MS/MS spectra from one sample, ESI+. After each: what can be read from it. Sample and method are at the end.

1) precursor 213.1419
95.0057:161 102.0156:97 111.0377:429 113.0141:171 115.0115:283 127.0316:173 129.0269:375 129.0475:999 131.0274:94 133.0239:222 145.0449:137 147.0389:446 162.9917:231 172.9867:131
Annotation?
Ion formula probably C11H21N2S+. Much of the strong signal is not assigned to this ion. tR 10.3 min.

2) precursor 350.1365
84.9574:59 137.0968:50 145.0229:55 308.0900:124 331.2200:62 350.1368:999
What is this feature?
Ion formula probably C19H21NNaO4+. tR 6.0 min.

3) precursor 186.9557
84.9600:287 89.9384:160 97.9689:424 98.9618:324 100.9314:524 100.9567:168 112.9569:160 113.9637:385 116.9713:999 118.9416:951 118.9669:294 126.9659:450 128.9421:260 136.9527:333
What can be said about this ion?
Reads as inorganic or metal-containing ion. Estimated probability 0.65. tR 12.4 min.

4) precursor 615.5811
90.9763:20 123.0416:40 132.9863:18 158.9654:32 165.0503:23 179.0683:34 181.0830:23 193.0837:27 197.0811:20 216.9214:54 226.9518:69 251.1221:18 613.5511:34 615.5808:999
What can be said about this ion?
No confident formula. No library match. tR 11.8 min.

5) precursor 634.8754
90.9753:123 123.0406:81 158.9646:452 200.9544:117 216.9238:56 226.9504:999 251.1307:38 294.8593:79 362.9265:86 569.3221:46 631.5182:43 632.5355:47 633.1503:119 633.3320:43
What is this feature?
Reads as inorganic or metal-containing ion. Estimated probability 0.80. tR 9.7 min.

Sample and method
Mass spectrometer: maXis
Preparation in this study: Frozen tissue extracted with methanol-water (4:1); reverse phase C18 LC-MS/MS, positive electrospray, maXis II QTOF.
Run type: pooled QC
Method: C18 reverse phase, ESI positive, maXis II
Study: Isotopically Labeled Bile Acid Gavage Experiment
Keywords: bile acids, stable isotope labeling
